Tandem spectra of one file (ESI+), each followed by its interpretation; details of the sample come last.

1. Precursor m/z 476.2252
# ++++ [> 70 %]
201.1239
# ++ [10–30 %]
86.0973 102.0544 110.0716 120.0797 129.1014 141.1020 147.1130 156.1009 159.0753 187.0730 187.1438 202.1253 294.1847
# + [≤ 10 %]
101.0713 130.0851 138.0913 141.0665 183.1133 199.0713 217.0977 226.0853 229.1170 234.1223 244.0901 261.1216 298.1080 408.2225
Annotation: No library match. Formula: undetermined. Fragments with one fitting formula: 147.1130 C6H15N2O2+, 141.1020 C7H13N2O+, 102.0544 C4H8NO2+. RT = 3.4 min

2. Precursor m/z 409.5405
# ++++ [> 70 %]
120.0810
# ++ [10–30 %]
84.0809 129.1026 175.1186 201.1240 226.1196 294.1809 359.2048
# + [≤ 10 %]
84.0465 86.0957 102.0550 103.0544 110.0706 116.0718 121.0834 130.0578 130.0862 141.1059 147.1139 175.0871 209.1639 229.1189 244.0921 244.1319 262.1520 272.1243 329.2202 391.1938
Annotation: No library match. Formula: undetermined. Fragments with one fitting formula: 129.1026 C6H13N2O+, 120.0810 C8H10N+, 84.0809 C5H10N+. Often a marker: 120.0810 (phenylalanine immonium); isomers are possible. RT = 3.5 min

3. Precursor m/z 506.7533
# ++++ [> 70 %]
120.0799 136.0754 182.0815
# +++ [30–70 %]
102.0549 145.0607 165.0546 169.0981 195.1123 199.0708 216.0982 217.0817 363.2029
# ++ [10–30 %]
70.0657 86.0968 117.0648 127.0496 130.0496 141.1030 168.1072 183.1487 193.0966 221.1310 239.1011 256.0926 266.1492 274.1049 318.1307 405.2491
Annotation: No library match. Formula: undetermined. Fragments with one fitting formula: 145.0607 C5H9N2O3+, 136.0754 C8H10NO+, 102.0549 C4H8NO2+. Often a marker: 136.0754 (tyrosine immonium); isomers are possible. RT = 3.7 min

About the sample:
Organism or sample type: Homo sapiens
MS platform: maXis
Study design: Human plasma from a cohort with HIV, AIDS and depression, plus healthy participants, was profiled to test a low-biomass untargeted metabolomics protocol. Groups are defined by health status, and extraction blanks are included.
Material: blood plasma
Extract: ethanol-water (9:1)
Method: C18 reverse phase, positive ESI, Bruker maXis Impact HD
Clinical group: healthy
Project: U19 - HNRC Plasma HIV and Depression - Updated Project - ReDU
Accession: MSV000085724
